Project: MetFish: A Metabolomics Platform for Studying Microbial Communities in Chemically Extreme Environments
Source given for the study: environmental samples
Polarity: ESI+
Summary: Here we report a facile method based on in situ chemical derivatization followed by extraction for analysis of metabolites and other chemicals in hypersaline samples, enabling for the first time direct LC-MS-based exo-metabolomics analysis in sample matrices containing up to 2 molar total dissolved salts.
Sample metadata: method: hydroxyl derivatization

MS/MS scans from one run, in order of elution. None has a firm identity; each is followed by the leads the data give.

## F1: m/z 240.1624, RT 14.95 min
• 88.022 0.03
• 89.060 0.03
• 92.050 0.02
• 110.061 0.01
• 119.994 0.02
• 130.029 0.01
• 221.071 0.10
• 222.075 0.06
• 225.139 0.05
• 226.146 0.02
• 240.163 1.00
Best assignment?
No confident match or formula.

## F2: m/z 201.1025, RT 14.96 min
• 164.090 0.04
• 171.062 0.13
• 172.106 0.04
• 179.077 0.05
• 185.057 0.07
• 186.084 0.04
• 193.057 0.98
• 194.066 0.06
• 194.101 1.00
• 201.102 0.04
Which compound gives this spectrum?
Ion formula C12H13N2O+; adduct and structure open. A better scan would help confirm this. Some main peaks are unassigned, so the spectrum may be mixed.

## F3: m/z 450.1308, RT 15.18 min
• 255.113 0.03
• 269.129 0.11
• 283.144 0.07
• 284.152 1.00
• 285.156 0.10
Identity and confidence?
No annotation.

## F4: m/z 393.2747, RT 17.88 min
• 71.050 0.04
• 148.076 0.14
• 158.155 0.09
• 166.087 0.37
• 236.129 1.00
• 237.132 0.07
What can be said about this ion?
Small ions: 158.155 C9H20NO+, 148.076 C9H10NO+.

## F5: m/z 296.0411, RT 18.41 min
• 88.040 0.07 C3H6NO2+
• 110.061 0.12 C6H8NO+
• 123.081 0.03
• 126.001 0.04 C5H4NOS+
• 137.030 0.03
• 144.978 0.49 C5H5OS2+
• 148.076 0.04 C9H10NO+
• 158.994 0.58 C6H7OS2+
• 167.994 0.17 C7H6NS2+
• 168.012 0.07 C7H6NO2S+
• 186.989 1.00 C7H7O2S2+
• 187.992 0.05
• 192.048 0.04
• 207.018 0.03
• 208.026 0.04 C10H10NS2+
• 228.999 0.27 C9H9O3S2+
Annotation?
Likely formula C13H13NO3S2 ([M+H]+, ion C13H14NO3S2+).

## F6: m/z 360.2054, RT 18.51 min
• 57.071 0.19 C4H9+ (*CCCC)
• 71.086 0.38 C5H11+ (*CCCCC)
• 89.060 1.00 C4H9O2+
• 107.071 0.05 C4H11O3+
• 133.086 0.35 C6H13O3+
• 148.076 0.04
• 151.097 0.68 C6H15O4+
• 157.159 0.04
• 201.186 0.04
• 263.222 0.25 C14H31O4+ (*OCCOCCOCCOCCCCCCCC)
Best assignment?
Likely 2-[2-(2-octoxyethoxy)ethoxy]ethyl hydrogen sulfate, CCCCCCCCOCCOCCOCCOS(=O)(=O)O (C14H30O7S, [M+NH4]+). Likely class: Organic sulfuric acids and derivatives.
Ranked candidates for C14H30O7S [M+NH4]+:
2-[2-(2-octoxyethoxy)ethoxy]ethyl hydrogen sulfate, CCCCCCCCOCCOCCOCCOS(=O)(=O)O, p=74%
other, p=26%

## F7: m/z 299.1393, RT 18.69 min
• 134.060 1.00 C8H8NO+
• 135.064 0.06
• 147.092 0.07 C9H11N2+
• 164.071 0.06 C9H10NO2+
• 166.087 0.08 C9H12NO2+
• 192.066 0.30 C10H10NO3+
• 284.117 0.04
• 299.139 0.07 precursor
What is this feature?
Likely formula C17H18N2O3 ([M+H]+, ion C17H19N2O3+).

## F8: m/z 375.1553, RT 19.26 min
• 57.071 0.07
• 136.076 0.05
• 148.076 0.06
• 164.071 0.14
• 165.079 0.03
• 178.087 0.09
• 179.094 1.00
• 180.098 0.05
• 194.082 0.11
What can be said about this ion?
Ranked ion formulas (unconfirmed): C19H23N2O6+ (75% of fragment height). If right, neutral C19H22N2O6, [M+H]+. If C19H23N2O6+: peaks explained: 194.082 C10H12NO3+, 178.087 C10H12NO2+, 164.071 C9H10NO2+, 148.076 C9H10NO+, 136.076 C8H10NO+, 57.071 C4H9+.

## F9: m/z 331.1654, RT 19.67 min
• 80.083 0.04
• 88.023 0.05
• 95.086 0.07 C7H11+
• 97.065 0.19 C6H9O+
• 98.985 0.07
• 101.060 0.18 C5H9O2+
• 113.060 0.22 C6H9O2+
• 121.089 0.06
• 121.102 0.07 C9H13+
• 123.080 0.05 C8H11O+
• 123.118 0.06 C9H15+
• 136.022 0.05
• 157.148 0.04
• 164.071 0.07 C9H10NO2+
• 165.079 1.00 C9H11NO2+•
• 166.087 0.40 C9H12NO2+
• 181.019 0.18
• 194.027 0.23
• 195.035 0.07
• 196.043 0.73
• 244.019 0.05
• 292.804 0.04
• 303.915 0.05
• 304.009 0.07
• 314.061 0.06
What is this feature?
Ion formula probably C18H23N2O4+.

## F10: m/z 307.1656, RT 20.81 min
• 57.071 1.00 C4H9+
• 87.045 0.09 C4H7O2+
• 166.986 0.10
• 223.108 0.11 C11H15N2O3+
• 307.164 0.07 precursor
Best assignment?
Ion formula probably C16H23N2O4+.

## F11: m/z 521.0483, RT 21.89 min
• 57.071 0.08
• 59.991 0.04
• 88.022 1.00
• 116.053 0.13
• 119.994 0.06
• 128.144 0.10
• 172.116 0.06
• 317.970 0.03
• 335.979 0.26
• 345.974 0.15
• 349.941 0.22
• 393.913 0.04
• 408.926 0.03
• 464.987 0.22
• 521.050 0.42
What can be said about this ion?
Losses from the precursor: C4H8 to 464.987. Small ions: 128.144 C8H18N+.

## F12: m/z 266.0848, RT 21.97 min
• 118.066 0.18 C8H8N+
• 132.081 0.07 C9H10N+
• 134.060 0.15 C8H8NO+
• 135.105 0.15 C9H13N+•
• 144.045 0.09 C9H6NO+
• 151.063 0.08
• 152.071 0.15 C8H10NO2+
• 155.016 0.05 C7H7O2S+
• 160.076 0.35 C10H10NO+
• 161.084 0.23 C10H11NO+•
• 162.055 0.11 C9H8NO2+
• 166.087 0.10 C9H12NO2+
• 167.994 0.22
• 176.053 1.00 C10H10NS+
• 177.057 0.06
• 179.016 0.06 C9H7O2S+
• 179.095 0.72 C10H13NO2+•
• 180.102 0.55 C10H14NO2+
• 192.048 0.08 C10H10NOS+
• 192.102 0.05 C11H14NO2+
• 193.056 0.14 C10H11NOS+•
• 194.064 0.11 C10H12NOS+
• 196.079 0.06 C10H14NOS+
• 220.043 0.23 C11H10NO2S+
• 224.020 0.27
• 238.054 0.16 C11H12NO3S+
• 248.074 0.26 C13H14NO2S+
• 266.086 0.10 precursor
What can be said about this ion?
Likely formula C13H15NO3S ([M+H]+, ion C13H16NO3S+).

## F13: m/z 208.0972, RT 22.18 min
• 95.050 0.06 C6H7O+
• 108.081 0.04 C7H10N+
• 136.076 0.87 C8H10NO+
• 137.079 0.03
• 162.055 0.08 C9H8NO2+
• 164.108 0.03
• 178.086 0.04 C10H12NO2+
• 180.066 0.75 C9H10NO3+
• 181.070 0.03
• 208.097 1.00 precursor
What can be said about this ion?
Likely formula C11H13NO3 ([M+H]+, ion C11H14NO3+).
Ranked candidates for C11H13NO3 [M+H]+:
ethyl 4-[formyl(methyl)amino]benzoate, CCOC(=O)c1ccc(N(C)C=O)cc1, p=14%
ethyl N-(4-formylphenyl)-N-methylcarbamate, CCOC(=O)N(C)c1ccc(C=O)cc1, p=4%
other, p=82%

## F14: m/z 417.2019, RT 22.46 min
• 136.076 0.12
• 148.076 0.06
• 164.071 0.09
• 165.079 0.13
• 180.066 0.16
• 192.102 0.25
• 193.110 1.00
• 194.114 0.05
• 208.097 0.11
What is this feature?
Ranked ion formulas (unconfirmed): C22H29N2O6+ (87% of fragment height). If right, neutral C22H28N2O6, [M+H]+. If C22H29N2O6+: fragment formulas: 208.097 C11H14NO3+, 192.102 C11H14NO2+, 180.066 C9H10NO3+, 164.071 C9H10NO2+, 148.076 C9H10NO+, 136.076 C8H10NO+.

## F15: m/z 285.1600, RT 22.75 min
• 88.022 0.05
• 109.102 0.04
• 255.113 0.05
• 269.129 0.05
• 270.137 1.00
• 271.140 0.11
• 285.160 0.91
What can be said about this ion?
Likely formula C17H20N2O2 ([M+H]+, ion C17H21N2O2+).
